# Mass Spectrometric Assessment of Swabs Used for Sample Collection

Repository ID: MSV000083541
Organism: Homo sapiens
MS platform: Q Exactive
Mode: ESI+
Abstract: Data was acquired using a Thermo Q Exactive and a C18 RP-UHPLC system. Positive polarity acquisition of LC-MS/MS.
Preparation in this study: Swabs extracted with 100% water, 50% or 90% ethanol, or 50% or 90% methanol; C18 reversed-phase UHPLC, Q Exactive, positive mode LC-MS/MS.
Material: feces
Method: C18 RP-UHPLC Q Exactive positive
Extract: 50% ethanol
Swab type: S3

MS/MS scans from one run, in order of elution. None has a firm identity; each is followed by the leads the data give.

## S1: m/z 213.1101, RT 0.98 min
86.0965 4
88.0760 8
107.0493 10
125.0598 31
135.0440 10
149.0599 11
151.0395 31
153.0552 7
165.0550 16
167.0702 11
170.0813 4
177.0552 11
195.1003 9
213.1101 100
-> Precursor loses H2O to 195.1003. Low-mass fragments fit 170.0813 C8H12NO3+, 153.0552 C8H9O3+, 88.0760 C4H10NO+.

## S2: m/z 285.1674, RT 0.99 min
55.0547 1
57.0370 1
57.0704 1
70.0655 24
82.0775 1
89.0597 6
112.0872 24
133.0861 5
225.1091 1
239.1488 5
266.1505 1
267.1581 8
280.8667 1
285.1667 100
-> Precursor loses H2O to 267.1581. Low-mass fragments fit 133.0861 C6H13O3+, 112.0872 C5H10N3+, 89.0597 C4H9O2+, 70.0655 C4H8N+. Commonly read as 133.0861 (polyethylene glycol unit), 89.0597 (polyethylene glycol unit), 70.0655 (proline immonium), though other structures fit.

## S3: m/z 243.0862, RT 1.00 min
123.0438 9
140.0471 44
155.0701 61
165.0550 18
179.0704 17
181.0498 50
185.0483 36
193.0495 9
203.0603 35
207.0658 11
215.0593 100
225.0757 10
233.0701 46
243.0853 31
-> C11H15O6+; most likely C11H14O6 as [M+H]+. No structure assigned.

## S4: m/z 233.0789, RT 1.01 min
56.0124 3
74.0602 5
81.0336 5 C5H5O+
87.0056 5 CH4NaO3+
127.0390 5 C6H7O3+
145.1015 4
148.8282 4
178.8547 4
233.0791 100 C11H14NaO4+ (precursor)
-> Ion formula probably C11H14NaO4+. A better scan would help confirm this.
Candidates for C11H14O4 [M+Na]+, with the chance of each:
0.31 Dimethyl carbate, COC(=O)C1C2C=CC(C2)C1C(=O)OC
0.69 something else

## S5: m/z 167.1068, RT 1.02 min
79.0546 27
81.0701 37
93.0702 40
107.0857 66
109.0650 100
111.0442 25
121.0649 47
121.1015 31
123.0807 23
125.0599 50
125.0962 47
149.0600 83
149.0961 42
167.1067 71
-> Precursor loses C2H2O to 125.0962, C3H6 to 125.0599, C2H6O to 121.0649, C2H4O2 to 107.0857. Low-mass fragments fit 149.0961 C10H13O+, 125.0962 C8H13O+, 125.0599 C7H9O2+, 123.0807 C8H11O+, 121.1015 C9H13+, 121.0649 C8H9O+, 111.0442 C6H7O2+, 109.0650 C7H9O+, 107.0857 C8H11+, 93.0702 C7H9+, 81.0701 C6H9+, 79.0546 C6H7+.

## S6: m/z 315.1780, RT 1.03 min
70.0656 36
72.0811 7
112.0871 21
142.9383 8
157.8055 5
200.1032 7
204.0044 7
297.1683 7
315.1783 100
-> Formula candidates: C12H23N6O4+ (score 0.64, explains 70%). If right, neutral C12H22N6O4, [M+H]+. If C12H23N6O4+: assigned ions: 297.1683 C12H21N6O3+, 200.1032 C8H14N3O3+, 112.0871 C5H10N3+, 72.0811 C4H10N+, 70.0656 C4H8N+. Precursor loses H2O to 297.1683.

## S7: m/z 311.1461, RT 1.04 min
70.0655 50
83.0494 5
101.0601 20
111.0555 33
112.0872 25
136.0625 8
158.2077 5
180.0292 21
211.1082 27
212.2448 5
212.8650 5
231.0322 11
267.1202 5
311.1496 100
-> Formula candidates: C12H19N6O4+ (score 0.49, explains 67%). Low-mass fragments fit 112.0872 C5H10N3+, 111.0555 C5H7N2O+, 101.0601 C5H9O2+, 83.0494 C5H7O+, 70.0655 C4H8N+. Commonly read as 70.0655 (proline immonium), though other structures fit.

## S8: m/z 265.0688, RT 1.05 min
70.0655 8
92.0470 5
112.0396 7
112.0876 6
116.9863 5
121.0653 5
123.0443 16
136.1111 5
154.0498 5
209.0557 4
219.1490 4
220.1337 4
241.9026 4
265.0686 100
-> Low-mass fragments fit 154.0498 C7H8NO3+, 123.0443 C7H7O2+, 121.0653 C8H9O+, 112.0396 C5H6NO2+, 70.0655 C4H8N+. Commonly read as 70.0655 (proline immonium), though other structures fit.
